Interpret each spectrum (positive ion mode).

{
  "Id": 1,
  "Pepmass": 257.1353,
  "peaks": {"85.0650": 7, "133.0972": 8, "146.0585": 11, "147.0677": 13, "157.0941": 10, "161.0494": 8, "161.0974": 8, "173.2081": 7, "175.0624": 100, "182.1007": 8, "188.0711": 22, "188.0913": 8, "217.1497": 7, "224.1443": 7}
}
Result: By mass alone: 133.0972 C5H13N2O2+, 85.0650 C5H9O+. No formula scored well. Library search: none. tR 10.4 min.

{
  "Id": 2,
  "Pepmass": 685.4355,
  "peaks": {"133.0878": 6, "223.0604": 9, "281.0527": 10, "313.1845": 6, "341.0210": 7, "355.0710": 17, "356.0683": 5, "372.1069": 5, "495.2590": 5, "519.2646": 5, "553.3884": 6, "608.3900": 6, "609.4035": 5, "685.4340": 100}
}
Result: No formula scored well. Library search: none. tR 10.0 min.

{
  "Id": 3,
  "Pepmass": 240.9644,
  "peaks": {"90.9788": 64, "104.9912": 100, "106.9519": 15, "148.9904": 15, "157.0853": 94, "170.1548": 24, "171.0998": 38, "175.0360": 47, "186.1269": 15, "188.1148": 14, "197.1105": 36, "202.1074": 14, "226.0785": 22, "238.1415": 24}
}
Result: No formula scored well. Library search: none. tR 11.1 min.

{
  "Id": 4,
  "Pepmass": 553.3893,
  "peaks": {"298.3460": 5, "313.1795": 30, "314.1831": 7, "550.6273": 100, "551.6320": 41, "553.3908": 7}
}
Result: Best ion formula, uncertain: C30H58NaO5S+. This scan alone may not settle the call. Much of the strong signal is not assigned to this ion. tR 10.1 min.

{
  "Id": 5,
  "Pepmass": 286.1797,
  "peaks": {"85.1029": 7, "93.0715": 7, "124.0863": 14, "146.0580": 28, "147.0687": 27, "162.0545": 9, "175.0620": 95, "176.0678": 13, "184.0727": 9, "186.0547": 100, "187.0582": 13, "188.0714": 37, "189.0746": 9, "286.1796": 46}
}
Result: C18H24NO2+; most likely C18H23NO2 as [M+H]+. No structure assigned. This scan alone may not settle the call. tR 9.3 min.
Possible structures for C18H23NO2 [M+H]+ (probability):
  1-hydroxy-2-(non-1-en-1-yl)quinolin-4-one, CCCCCCCC=Cc1cc(=O)c2ccccc2n1O (0.28)
  3-(3-cyclohexylpropyl)-4-hydroxy-1H-quinolin-2-one, O=c1[nH]c2ccccc2c(O)c1CCCC1CCCCC1 (0.05)
  none of these (0.67)
Peaks:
  147.0687 C9H9NO+•
  162.0545 C9H8NO2+
  175.0620 C10H9NO2+•
  186.0547 C11H8NO2+
  188.0714 C11H10NO2+
  286.1796 precursor

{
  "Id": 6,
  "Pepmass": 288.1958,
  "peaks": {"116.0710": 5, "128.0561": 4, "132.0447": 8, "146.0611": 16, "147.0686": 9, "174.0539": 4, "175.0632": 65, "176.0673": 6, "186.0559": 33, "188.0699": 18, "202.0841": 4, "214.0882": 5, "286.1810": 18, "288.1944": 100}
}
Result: The ion is C18H26NO2+. Class: Quinolines and derivatives. This scan alone may not settle the call. tR 9.4 min.
Peaks:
  116.0710 C5H10NO2+
  132.0447 C8H6NO+
  147.0686 C9H9NO+•
  175.0632 C10H9NO2+•
  188.0699 C11H10NO2+
  288.1944 precursor

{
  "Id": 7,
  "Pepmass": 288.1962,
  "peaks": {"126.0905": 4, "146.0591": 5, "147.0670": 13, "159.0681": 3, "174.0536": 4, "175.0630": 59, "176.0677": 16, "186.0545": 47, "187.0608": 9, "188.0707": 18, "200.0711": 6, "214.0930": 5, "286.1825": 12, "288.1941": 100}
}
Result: The ion is C18H26NO2+. This scan alone may not settle the call. tR 9.4 min.

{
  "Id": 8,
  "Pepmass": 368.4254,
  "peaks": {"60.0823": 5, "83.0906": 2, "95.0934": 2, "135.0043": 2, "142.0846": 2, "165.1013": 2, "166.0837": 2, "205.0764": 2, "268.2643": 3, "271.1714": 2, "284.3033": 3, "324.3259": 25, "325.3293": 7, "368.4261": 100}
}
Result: No formula scored well. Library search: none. tR 9.6 min.

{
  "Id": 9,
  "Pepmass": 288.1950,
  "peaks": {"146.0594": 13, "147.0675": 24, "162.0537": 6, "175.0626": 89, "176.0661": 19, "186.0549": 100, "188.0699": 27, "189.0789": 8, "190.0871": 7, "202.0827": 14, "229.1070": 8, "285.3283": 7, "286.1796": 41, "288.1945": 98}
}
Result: The ion is C18H26NO2+. tR 9.7 min.

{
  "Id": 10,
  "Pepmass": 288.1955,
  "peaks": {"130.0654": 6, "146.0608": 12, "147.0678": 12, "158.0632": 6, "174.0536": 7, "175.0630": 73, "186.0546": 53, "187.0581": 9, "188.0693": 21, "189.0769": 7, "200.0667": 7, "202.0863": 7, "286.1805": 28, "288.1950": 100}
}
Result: The ion is C18H26NO2+. This scan alone may not settle the call. tR 8.9 min.

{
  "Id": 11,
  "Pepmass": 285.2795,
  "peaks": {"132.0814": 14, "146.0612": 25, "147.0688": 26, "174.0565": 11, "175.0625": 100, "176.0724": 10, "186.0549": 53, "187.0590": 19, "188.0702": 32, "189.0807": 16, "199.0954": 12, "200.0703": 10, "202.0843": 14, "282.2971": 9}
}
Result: No formula scored well. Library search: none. tR 8.9 min.

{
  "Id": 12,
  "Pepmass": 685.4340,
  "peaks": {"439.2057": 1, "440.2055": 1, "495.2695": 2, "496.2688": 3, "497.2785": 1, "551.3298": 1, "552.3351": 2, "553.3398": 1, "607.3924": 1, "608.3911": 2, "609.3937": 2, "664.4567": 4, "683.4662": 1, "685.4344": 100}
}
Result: C42H63NaO4P+; most likely C42H63O4P as [M+Na]+. No structure assigned. tR 10.8 min.

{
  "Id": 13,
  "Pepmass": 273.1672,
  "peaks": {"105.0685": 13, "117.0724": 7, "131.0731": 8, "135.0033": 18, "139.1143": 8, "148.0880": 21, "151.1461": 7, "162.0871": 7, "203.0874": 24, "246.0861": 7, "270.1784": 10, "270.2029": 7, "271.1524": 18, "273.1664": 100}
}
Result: No formula scored well. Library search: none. tR 10.7 min.

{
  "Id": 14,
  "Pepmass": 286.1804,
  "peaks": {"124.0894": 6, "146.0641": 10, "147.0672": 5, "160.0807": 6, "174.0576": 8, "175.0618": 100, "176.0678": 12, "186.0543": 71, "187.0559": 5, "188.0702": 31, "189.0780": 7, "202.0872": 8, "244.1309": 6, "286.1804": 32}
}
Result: C18H24NO2+; most likely C18H23NO2 as [M+H]+. No structure assigned. This scan alone may not settle the call. tR 9.0 min.
Peaks:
  175.0618 C10H9NO2+•
  186.0543 C11H8NO2+
  188.0702 C11H10NO2+
  202.0872 C12H12NO2+
  286.1804 precursor

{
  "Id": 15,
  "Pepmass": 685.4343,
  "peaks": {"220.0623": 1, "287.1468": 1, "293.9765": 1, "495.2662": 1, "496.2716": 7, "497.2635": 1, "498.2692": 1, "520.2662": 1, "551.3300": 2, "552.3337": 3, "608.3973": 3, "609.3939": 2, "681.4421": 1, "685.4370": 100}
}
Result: Best ion formula, uncertain: C42H63NaO4P+. This scan alone may not settle the call. tR 11.0 min.

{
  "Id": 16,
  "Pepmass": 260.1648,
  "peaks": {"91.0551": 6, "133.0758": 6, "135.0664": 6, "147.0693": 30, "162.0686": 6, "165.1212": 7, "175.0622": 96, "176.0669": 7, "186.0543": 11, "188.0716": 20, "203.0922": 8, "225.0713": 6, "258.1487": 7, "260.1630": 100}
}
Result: C16H22NO2+; most likely C16H21NO2 as [M+H]+. No structure assigned. This scan alone may not settle the call. tR 10.1 min.
Possible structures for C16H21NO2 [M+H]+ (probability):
  2-heptyl-3-hydroxy-4(1H)-Quinolone, CCCCCCCc1nc2ccccc2c(O)c1O (0.28)
  none of these (0.72)
Peaks:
  91.0551 C7H7+
  175.0622 C10H9NO2+•
  188.0716 C11H10NO2+
  260.1630 precursor

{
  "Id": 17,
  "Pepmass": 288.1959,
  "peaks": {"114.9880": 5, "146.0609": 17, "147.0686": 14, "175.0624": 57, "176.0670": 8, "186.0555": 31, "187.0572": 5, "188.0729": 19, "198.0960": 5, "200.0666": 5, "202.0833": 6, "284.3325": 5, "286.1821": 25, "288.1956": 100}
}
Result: Best ion formula, uncertain: C18H26NO2+. This scan alone may not settle the call. tR 9.3 min.

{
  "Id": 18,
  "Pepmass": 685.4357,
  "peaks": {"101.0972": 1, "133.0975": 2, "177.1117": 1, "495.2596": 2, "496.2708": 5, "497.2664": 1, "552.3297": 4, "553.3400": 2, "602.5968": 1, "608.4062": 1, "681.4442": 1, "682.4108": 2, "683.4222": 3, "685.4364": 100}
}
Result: Best ion formula, uncertain: C42H63NaO4P+. This scan alone may not settle the call. tR 11.0 min.

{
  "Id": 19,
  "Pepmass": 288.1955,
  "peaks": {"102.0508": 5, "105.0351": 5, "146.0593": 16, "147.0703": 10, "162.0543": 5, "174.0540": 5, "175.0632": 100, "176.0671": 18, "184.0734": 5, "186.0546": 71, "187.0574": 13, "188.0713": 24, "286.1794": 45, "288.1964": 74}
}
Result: The ion is C18H26NO2+. This scan alone may not settle the call. tR 9.3 min.

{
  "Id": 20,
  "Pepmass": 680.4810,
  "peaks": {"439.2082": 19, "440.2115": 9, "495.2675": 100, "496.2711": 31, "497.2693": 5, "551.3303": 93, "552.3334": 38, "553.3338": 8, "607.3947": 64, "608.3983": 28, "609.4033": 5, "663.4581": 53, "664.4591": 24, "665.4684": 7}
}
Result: [M+NH4]+ of C42H63O4P, probably Tris(2,4-di-tert-butylphenyl)phosphate, CC(C)(C)c1ccc(OP(=O)(Oc2ccc(C(C)(C)C)cc2C(C)(C)C)Oc2ccc(C(C)(C)C)cc2C(C)(C)C)c(C(C)(C)C)c1. tR 10.8 min.
Possible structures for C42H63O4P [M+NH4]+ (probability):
  Tris(2,4-di-tert-butylphenyl)phosphate, CC(C)(C)c1ccc(OP(=O)(Oc2ccc(C(C)(C)C)cc2C(C)(C)C)Oc2ccc(C(C)(C)C)cc2C(C)(C)C)c(C(C)(C)C)c1 (0.80)
  none of these (0.20)
Peaks:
  495.2675 C30H40O4P+
  551.3303 C34H48O4P+

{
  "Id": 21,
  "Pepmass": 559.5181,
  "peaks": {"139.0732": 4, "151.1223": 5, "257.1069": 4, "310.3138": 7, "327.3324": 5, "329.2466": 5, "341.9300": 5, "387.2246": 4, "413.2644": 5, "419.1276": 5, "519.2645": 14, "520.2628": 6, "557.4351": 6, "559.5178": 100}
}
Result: By mass alone: 151.1223 C9H15N2+. No formula scored well. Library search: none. tR 9.2 min.

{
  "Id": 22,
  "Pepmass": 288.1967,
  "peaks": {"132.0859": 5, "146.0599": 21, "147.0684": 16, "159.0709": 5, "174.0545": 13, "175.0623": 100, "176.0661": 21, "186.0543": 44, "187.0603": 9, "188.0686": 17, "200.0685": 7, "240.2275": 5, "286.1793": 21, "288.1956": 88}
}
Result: Best ion formula, uncertain: C18H26NO2+. This scan alone may not settle the call. tR 9.0 min.
Peaks:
  146.0599 C9H8NO+
  147.0684 C9H9NO+•
  174.0545 C10H8NO2+
  175.0623 C10H9NO2+•
  288.1956 precursor

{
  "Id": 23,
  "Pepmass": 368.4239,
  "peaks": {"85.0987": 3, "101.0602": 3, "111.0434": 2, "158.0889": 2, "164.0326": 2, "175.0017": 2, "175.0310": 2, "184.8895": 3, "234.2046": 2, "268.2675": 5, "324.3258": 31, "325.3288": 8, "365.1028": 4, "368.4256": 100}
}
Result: By mass alone: 101.0602 C5H9O2+. No formula scored well. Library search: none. tR 9.0 min.

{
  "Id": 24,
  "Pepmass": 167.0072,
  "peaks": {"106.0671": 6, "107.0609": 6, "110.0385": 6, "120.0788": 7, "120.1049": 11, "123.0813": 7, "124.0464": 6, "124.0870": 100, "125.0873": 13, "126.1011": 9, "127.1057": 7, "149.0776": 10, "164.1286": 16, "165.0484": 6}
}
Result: No formula scored well. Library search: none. tR 9.7 min.

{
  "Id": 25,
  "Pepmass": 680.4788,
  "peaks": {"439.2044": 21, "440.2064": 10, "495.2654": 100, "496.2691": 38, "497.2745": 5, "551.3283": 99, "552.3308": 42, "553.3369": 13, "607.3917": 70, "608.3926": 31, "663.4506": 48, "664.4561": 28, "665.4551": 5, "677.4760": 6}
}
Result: [M+NH4]+ of C42H63O4P, probably Tris(2,4-di-tert-butylphenyl)phosphate, CC(C)(C)c1ccc(OP(=O)(Oc2ccc(C(C)(C)C)cc2C(C)(C)C)Oc2ccc(C(C)(C)C)cc2C(C)(C)C)c(C(C)(C)C)c1. Class: Organic phosphoric acids and derivatives. tR 10.8 min.
Possible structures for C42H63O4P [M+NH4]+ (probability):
  Tris(2,4-di-tert-butylphenyl)phosphate, CC(C)(C)c1ccc(OP(=O)(Oc2ccc(C(C)(C)C)cc2C(C)(C)C)Oc2ccc(C(C)(C)C)cc2C(C)(C)C)c(C(C)(C)C)c1 (0.80)
  none of these (0.20)
Peaks:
  439.2044 C26H32O4P+
  495.2654 C30H40O4P+
  551.3283 C34H48O4P+
  607.3917 C38H56O4P+
  663.4506 C42H64O4P+

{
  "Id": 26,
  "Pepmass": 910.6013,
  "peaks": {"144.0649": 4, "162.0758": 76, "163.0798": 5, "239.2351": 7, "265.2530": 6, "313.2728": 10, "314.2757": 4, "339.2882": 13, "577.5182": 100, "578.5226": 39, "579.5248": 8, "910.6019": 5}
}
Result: Best ion formula, uncertain: C46H89NO14P+. tR 8.8 min.
Peaks:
  144.0649 C6H10NO3+
  162.0758 C6H12NO4+
  265.2530 C18H33O+
  313.2728 C19H37O3+
  339.2882 C21H39O3+
  577.5182 C37H69O4+
  910.6019 precursor

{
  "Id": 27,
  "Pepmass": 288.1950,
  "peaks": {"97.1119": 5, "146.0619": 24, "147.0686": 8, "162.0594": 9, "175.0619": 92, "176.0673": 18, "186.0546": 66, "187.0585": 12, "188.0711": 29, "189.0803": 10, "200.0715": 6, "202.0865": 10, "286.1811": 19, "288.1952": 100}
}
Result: The ion is C18H26NO2+. tR 9.3 min.

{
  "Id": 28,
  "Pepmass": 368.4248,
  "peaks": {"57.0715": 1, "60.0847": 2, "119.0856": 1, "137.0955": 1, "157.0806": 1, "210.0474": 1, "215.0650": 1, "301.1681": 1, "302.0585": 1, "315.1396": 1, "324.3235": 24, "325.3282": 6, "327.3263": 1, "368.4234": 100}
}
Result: Best ion formula, uncertain: C25H54N+. tR 10.2 min.

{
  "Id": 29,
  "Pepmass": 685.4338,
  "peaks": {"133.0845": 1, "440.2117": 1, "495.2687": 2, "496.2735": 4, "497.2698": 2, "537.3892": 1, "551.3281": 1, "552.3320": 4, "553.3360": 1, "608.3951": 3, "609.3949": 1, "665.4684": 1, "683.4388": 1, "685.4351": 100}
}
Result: C42H63NaO4P+; most likely C42H63O4P as [M+Na]+. No structure assigned. tR 10.8 min.
Possible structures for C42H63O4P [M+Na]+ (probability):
  Tris(2,4-di-tert-butylphenyl)phosphate, CC(C)(C)c1ccc(OP(=O)(Oc2ccc(C(C)(C)C)cc2C(C)(C)C)Oc2ccc(C(C)(C)C)cc2C(C)(C)C)c(C(C)(C)C)c1 (0.30)
  none of these (0.70)
Peaks:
  440.2117 C26H33O4P+•
  552.3320 C32H50NaO4P+•
  608.3951 C36H58NaO4P+•
  685.4351 precursor

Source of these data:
Sample origin: Pseudomonas aeruginosa
Mass spectrometer: maXis
Study design: Example dataset for a feature-based molecular networking protocol for metabolite annotation, using LC-MS/MS data from Pseudomonas aeruginosa PA14.
Strain: PA14
Method: Bruker maXis LC-MS/MS
Study: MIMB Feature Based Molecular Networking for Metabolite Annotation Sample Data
